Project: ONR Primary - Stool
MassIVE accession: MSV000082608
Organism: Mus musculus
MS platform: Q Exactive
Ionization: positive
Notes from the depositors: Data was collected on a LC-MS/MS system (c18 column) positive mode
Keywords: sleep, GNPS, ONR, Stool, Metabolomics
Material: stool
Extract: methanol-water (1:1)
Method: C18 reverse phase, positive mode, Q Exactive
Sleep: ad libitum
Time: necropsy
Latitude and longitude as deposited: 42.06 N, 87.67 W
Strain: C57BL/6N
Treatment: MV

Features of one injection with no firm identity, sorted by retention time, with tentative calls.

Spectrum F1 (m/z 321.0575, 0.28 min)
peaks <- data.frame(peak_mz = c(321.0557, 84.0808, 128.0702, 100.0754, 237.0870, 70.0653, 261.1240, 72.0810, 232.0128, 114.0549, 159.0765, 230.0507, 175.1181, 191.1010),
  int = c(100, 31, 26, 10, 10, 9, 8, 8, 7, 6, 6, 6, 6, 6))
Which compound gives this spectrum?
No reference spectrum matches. No formula scored well. Low-mass fragments fit 159.0765 C6H11N2O3+, 128.0702 C6H10NO2+, 114.0549 C5H8NO2+, 100.0754 C5H10NO+, 84.0808 C5H10N+, 72.0810 C4H10N+, 70.0653 C4H8N+. Often a marker: 84.0808 (lysine or pipecolate immonium), 70.0653 (proline immonium); isomers are possible.

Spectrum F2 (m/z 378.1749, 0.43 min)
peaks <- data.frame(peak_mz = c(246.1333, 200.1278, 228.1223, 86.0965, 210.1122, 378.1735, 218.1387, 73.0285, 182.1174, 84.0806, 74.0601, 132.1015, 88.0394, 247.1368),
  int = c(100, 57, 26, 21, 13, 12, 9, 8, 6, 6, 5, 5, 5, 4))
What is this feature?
Tentative composition C16H28NO9+. (p = 0.53).
Assigned peaks: m/z 73.0285 C3H5O2+; m/z 74.0601 C3H8NO+; m/z 84.0806 C5H10N+; m/z 86.0965 C5H12N+; m/z 88.0394 C3H6NO2+; m/z 132.1015 C6H14NO2+; m/z 182.1174 C10H16NO2+; m/z 200.1278 C10H18NO3+; m/z 210.1122 C11H16NO3+; m/z 218.1387 C10H20NO4+; m/z 228.1223 C11H18NO4+; m/z 246.1333 C11H20NO5+; m/z 378.1735 precursor

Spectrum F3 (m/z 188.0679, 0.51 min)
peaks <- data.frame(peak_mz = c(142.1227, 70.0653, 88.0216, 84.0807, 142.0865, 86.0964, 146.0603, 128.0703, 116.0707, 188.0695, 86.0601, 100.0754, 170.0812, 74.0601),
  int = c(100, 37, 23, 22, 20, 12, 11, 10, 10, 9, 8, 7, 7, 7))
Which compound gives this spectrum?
Tentative composition C9H11NNaO2+. This ion alone may not settle the call.

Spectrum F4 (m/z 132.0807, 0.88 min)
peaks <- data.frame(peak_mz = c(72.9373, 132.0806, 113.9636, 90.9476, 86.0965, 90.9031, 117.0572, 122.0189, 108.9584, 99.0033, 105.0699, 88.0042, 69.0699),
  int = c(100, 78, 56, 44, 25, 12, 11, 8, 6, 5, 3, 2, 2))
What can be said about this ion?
Tentative composition C9H10N+. Much of the strong signal is not assigned to this ion.

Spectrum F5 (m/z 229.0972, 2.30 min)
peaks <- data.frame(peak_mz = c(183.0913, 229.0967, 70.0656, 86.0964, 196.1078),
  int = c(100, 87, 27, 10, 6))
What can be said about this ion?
Tentative composition C13H13N2O2+. (p = 0.76).
Chance of each structure for C13H12N2O2 [M+H]+: CC1=NC(C(=O)O)Cc2c1[nH]c1ccccc21 0.32; other 0.68
Assigned peaks: m/z 70.0656 C4H8N+; m/z 183.0913 C12H11N2+ (CH2O2 lost); m/z 229.0967 precursor

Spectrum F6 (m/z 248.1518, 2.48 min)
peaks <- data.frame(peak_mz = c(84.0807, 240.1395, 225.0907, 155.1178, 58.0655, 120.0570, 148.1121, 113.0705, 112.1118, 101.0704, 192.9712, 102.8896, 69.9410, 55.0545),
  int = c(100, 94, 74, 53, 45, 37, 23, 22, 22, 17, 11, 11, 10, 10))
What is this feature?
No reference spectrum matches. No formula scored well. Low-mass fragments fit 155.1178 C8H15N2O+, 113.0705 C5H9N2O+, 112.1118 C7H14N+, 101.0704 C4H9N2O+, 84.0807 C5H10N+, 58.0655 C3H8N+, 55.0545 C4H7+. Often a marker: 84.0807 (lysine or pipecolate immonium); isomers are possible.

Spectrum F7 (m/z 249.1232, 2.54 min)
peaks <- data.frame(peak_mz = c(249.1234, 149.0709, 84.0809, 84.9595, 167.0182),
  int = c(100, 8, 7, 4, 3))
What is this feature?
Ion C13H17N2O3+, likely [M+H]+ of C13H16N2O3; structure open. (p = 0.72).
Assigned peaks: m/z 84.0809 C5H10N+; m/z 149.0709 C8H9N2O+; m/z 249.1234 precursor

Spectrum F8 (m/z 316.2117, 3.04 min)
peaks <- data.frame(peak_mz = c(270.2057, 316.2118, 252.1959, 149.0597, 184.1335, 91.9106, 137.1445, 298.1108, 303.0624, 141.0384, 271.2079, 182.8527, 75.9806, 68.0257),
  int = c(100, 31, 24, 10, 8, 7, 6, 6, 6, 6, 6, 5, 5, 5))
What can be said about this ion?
Ion C16H30NO5+, likely [M+H]+ of C16H29NO5; structure open. Class: Carboxylic acids and derivatives. (p = 0.89).
Assigned peaks: m/z 149.0597 C9H9O2+; m/z 184.1335 C10H18NO2+; m/z 252.1959 C15H26NO2+ (CH2O2 + H2O lost); m/z 270.2057 C15H28NO3+ (CH2O2 lost); m/z 316.2118 precursor

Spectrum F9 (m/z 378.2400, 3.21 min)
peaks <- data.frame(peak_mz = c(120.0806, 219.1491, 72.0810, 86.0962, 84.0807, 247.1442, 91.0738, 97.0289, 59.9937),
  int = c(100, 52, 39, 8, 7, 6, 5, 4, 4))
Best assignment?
[M+H]+ of C20H31N3O4; a weak lead is Phe-Leu-Val, CC(C)CC(NC(=O)C(N)Cc1ccccc1)C(=O)NC(C(=O)O)C(C)C or something close to it. Class: Polypeptides. (p = 0.53).
Assigned peaks: m/z 72.0810 C4H10N+; m/z 84.0807 C5H10N+; m/z 86.0962 C5H12N+; m/z 120.0806 C8H10N+; m/z 219.1491 C13H19N2O+; m/z 247.1442 C14H19N2O2+

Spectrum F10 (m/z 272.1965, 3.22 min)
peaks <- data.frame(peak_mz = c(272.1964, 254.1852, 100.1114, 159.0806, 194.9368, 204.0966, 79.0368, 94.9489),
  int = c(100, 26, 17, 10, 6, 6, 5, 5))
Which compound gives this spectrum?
Tentative composition C13H26N3O3+. A better scan would help confirm this. (p = 0.81).
Assigned peaks: m/z 100.1114 C6H14N+; m/z 254.1852 C13H24N3O2+ (H2O lost); m/z 272.1964 precursor

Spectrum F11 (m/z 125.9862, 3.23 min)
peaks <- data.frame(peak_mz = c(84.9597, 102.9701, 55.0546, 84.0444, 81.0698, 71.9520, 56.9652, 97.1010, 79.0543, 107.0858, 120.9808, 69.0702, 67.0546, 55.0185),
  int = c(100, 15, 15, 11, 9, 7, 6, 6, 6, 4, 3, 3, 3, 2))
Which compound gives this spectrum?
Likely calcium adduct ion: CaC3H4NO2+. (p = 0.65)

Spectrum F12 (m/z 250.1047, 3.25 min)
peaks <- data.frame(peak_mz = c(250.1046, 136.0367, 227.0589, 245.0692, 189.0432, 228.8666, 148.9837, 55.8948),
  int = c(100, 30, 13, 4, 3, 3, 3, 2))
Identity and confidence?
Tentative composition C11H17NNaO4+. (p = 0.74).
Assigned peaks: m/z 136.0367 C5H7NNaO2+; m/z 250.1046 precursor

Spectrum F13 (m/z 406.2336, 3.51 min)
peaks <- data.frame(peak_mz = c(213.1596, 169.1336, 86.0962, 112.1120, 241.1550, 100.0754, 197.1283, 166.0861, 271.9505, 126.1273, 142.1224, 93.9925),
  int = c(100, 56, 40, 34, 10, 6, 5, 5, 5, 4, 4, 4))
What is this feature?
Ion C21H32N3O5+, likely [M+H]+ of C21H31N3O5; structure open. A better scan would help confirm this. (p = 0.70).
Assigned peaks: m/z 86.0962 C5H12N+; m/z 93.9925 C4NO2+; m/z 100.0754 C5H10NO+; m/z 112.1120 C7H14N+; m/z 126.1273 C8H16N+; m/z 142.1224 C8H16NO+; m/z 166.0861 C9H12NO2+; m/z 169.1336 C9H17N2O+; m/z 197.1283 C10H17N2O2+; m/z 213.1596 C11H21N2O2+; m/z 241.1550 C12H21N2O3+

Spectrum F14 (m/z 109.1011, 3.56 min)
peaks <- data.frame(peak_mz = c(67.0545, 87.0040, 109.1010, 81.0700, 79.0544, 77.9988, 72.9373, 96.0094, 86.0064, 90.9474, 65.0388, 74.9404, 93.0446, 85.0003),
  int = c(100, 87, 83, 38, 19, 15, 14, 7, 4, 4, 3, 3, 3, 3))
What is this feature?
Tentative composition C8H13+. May be an in-source fragment. (p = 0.88).
Assigned peaks: m/z 67.0545 C5H7+ (C3H6 lost); m/z 79.0544 C6H7+ (C2H6 lost); m/z 81.0700 C6H9+ (C2H4 lost); m/z 109.1010 precursor

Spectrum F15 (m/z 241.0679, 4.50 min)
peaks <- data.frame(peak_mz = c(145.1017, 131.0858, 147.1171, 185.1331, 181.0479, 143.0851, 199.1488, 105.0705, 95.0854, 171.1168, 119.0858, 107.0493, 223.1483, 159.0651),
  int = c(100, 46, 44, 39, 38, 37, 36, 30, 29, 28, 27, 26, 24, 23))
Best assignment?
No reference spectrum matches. No formula scored well. Neutral losses: C2H4O2 to 181.0479. Low-mass fragments fit 159.0651 C7H11O4+, 143.0851 C11H11+.
